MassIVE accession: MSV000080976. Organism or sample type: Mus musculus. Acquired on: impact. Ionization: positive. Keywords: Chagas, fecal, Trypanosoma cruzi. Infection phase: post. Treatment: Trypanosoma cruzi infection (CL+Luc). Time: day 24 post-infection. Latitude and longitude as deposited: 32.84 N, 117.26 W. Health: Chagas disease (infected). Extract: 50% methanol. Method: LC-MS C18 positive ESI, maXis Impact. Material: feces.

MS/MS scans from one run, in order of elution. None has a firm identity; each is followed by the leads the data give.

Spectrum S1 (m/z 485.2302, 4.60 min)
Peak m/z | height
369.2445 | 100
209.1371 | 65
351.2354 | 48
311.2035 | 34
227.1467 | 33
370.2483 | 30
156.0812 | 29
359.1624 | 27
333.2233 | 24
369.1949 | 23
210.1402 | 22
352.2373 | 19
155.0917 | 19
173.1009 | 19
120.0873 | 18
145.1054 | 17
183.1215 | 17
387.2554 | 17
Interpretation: Ion formula probably C24H38O8P+. Much of the strong signal is not assigned to this ion.

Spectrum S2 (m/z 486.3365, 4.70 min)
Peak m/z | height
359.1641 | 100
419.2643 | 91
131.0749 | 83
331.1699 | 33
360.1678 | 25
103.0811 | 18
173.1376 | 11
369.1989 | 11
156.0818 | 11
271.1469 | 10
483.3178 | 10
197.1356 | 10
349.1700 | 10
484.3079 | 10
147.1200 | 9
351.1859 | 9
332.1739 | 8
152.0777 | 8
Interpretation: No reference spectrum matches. No confident formula. Low-mass fragments fit 156.0818 C11H10N+.

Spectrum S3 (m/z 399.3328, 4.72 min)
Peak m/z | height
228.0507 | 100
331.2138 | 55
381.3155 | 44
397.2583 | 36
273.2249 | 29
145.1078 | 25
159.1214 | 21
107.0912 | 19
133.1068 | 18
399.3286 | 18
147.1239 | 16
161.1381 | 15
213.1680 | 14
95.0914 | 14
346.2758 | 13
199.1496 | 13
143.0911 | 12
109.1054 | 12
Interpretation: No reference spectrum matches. No confident formula. Low-mass fragments fit 147.1239 C5H15N4O+, 145.1078 C5H13N4O+.

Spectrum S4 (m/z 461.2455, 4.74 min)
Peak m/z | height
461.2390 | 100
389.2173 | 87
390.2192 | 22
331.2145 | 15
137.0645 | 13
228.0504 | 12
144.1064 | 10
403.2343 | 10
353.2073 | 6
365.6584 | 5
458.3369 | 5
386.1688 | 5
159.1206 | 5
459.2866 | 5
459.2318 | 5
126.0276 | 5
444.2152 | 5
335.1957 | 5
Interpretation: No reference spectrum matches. Candidate ion formulas, none certain: C20H37N4O6S+ 0.26.

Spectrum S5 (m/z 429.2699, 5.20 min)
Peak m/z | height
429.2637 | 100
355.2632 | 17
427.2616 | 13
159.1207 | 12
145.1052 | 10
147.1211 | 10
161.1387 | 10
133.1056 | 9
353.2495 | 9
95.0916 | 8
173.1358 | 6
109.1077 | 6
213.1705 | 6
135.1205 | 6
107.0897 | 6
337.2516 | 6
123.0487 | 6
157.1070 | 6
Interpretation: Ion formula probably C26H37O5+. A better scan would help confirm this.

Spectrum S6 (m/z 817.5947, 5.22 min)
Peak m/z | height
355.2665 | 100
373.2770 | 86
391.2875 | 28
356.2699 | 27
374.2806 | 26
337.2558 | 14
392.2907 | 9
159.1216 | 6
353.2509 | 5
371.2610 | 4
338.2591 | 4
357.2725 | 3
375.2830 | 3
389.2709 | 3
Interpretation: The ion is C48H81O10+. A better scan would help confirm this. Confidence 0.92.
Assigned peaks: m/z 337.2558 C24H33O+ | m/z 353.2509 C24H33O2+ | m/z 355.2665 C24H35O2+ | m/z 371.2610 C24H35O3+ | m/z 373.2770 C24H37O3+ | m/z 391.2875 C24H39O4+
Structure candidates for C24H40O5 [2M+H]+, most likely first: Muricholic acid, CC(CCC(=O)O)C1CCC2C3C(O)C(O)C4CC(O)CCC4(C)C3CCC12C, p=0.30 | CC(CCC(=O)O)C1CCC2C3C(O)CC4CC(O)CCC4(C)C3C(O)CC12C, p=0.06 | something else, p=0.64

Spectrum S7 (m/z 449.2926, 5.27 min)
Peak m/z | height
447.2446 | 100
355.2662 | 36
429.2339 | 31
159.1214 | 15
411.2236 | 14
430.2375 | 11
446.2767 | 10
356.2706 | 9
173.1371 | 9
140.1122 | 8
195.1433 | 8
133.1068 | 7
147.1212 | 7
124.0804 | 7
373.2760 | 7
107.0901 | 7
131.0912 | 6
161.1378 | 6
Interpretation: Ion formula probably C24H42NaO6+. Another ion of the same compound would help confirm this. Much of the strong signal is not assigned to this ion.

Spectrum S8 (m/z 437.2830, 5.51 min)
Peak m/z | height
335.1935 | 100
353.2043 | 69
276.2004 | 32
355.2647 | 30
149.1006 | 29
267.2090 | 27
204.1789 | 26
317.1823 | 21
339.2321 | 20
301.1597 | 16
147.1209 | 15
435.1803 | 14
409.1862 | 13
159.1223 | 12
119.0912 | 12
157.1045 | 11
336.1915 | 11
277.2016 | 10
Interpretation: Ion formula probably C27H42KO2+. Another ion of the same compound would help confirm this. Much of the strong signal is not assigned to this ion.

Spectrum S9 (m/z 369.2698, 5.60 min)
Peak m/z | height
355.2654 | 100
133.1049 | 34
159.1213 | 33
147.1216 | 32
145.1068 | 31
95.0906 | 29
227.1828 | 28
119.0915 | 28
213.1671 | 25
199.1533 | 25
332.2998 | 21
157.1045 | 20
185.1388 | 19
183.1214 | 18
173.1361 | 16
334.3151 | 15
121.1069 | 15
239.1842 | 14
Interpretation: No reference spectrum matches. Candidate ion formulas, none certain: C19H37N4OS+ 0.14.

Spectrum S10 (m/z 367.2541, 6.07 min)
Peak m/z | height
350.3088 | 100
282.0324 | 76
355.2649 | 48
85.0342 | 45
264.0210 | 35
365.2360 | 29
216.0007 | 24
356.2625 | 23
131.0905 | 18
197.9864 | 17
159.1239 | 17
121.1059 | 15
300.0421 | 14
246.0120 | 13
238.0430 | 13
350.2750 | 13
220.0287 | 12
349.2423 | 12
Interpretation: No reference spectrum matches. No confident formula. Mass differences fit H2O to 349.2423. Low-mass fragments fit 159.1239 C6H15N4O+.

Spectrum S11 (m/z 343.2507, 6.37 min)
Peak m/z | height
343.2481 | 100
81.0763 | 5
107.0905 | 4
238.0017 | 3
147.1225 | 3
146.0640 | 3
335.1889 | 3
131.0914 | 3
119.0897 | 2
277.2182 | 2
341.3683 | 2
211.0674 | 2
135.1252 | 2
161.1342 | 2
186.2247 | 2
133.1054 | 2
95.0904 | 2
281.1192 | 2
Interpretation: The ion is C19H35O5+. A better scan would help confirm this.

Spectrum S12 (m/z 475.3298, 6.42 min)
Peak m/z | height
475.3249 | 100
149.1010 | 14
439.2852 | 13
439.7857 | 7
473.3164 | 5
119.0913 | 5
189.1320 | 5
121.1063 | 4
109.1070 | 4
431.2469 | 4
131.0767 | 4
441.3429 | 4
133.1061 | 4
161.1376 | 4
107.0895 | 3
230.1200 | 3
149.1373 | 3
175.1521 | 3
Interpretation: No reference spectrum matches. No confident formula. Mass differences fit H2S to 441.3429.

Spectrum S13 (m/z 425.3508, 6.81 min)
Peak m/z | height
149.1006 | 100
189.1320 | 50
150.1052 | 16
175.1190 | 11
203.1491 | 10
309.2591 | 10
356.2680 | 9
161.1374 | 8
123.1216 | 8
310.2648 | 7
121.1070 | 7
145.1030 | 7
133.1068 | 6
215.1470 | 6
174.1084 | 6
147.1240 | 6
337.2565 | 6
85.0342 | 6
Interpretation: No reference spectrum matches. No confident formula. Low-mass fragments fit 147.1240 C5H15N4O+, 145.1030 C11H13+.

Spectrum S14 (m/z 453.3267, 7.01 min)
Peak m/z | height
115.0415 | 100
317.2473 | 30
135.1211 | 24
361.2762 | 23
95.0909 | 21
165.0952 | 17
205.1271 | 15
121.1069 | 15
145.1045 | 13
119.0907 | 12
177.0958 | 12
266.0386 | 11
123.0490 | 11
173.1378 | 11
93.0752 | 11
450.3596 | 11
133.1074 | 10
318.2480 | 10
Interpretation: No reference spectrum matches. No confident formula.

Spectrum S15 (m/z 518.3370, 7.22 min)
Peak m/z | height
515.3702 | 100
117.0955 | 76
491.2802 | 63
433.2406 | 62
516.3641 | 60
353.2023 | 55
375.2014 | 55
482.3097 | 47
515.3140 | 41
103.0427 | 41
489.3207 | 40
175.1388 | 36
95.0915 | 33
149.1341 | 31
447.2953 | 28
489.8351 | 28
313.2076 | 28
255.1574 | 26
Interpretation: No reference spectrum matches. No confident formula. Low-mass fragments fit 149.1341 C11H17+.

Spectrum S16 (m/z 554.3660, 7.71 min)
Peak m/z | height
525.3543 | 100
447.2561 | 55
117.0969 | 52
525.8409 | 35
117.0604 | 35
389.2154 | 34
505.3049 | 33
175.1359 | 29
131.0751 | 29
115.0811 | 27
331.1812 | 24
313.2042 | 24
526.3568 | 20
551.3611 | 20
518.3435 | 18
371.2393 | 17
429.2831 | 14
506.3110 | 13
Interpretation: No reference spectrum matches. No confident formula. Mass differences fit 2 H2O to 518.3435.

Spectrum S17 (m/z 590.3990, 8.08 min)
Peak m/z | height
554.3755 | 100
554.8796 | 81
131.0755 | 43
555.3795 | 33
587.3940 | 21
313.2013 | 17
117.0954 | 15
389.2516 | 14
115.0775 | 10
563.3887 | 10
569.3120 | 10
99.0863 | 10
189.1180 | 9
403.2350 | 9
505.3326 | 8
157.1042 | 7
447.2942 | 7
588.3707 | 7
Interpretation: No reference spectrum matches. No confident formula. Mass differences fit HCN to 563.3887, 2 H2O to 554.3755. Low-mass fragments fit 115.0775 C6H11O2+.

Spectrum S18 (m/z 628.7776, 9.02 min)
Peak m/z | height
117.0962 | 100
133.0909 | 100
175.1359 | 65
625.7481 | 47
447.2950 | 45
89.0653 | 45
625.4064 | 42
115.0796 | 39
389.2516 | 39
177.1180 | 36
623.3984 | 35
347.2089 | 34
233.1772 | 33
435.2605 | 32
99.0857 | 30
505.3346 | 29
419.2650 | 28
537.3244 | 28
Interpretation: Likely siloxane background ion. A better scan would help confirm this. Confidence 0.93.

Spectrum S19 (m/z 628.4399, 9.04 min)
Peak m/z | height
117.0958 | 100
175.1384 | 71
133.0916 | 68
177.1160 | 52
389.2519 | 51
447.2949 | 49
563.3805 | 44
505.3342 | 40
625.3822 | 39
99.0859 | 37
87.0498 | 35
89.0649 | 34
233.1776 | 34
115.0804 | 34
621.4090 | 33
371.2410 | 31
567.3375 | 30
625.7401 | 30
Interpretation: Likely siloxane background ion. A better scan would help confirm this. Confidence 0.93.

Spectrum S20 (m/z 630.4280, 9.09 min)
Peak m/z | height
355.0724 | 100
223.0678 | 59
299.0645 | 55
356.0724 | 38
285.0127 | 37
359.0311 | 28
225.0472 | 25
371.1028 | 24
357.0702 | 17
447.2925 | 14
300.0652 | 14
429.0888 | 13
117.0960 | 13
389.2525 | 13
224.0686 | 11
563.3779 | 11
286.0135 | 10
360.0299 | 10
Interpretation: Likely siloxane background ion. Confidence 0.95.

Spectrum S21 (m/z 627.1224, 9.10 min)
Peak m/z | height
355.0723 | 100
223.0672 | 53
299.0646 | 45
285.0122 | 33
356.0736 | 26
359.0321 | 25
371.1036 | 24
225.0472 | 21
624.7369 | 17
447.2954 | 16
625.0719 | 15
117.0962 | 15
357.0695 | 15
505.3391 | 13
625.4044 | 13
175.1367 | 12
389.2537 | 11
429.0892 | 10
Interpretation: Likely siloxane background ion. Confidence 0.95.

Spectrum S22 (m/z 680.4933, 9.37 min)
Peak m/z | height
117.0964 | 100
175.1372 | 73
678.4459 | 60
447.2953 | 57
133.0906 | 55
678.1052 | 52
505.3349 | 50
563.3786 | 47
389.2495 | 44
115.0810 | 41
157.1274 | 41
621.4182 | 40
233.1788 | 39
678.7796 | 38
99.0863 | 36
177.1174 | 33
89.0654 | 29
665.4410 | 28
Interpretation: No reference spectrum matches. No confident formula. Mass differences fit C3H9N to 621.4182.

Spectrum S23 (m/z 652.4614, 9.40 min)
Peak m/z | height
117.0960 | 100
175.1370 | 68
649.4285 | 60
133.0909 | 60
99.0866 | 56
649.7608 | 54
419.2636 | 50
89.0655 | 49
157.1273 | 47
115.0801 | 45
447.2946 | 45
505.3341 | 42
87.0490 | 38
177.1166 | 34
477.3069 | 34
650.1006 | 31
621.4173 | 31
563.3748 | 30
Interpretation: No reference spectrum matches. No confident formula. Mass differences fit CH5N to 621.4173.

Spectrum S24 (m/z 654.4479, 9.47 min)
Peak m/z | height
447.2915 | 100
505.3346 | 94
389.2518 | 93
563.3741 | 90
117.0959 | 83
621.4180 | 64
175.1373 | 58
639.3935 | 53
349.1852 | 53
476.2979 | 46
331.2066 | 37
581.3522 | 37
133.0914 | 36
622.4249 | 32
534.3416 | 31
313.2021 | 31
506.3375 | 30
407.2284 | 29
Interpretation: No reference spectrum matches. No confident formula. Mass differences fit CH4O to 622.4249.

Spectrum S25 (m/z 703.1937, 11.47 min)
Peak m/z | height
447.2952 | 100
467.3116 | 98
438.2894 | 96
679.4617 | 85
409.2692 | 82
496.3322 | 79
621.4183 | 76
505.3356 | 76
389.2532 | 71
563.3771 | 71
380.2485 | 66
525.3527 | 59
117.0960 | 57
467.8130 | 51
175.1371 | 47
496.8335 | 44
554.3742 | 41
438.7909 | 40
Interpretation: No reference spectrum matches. No confident formula.
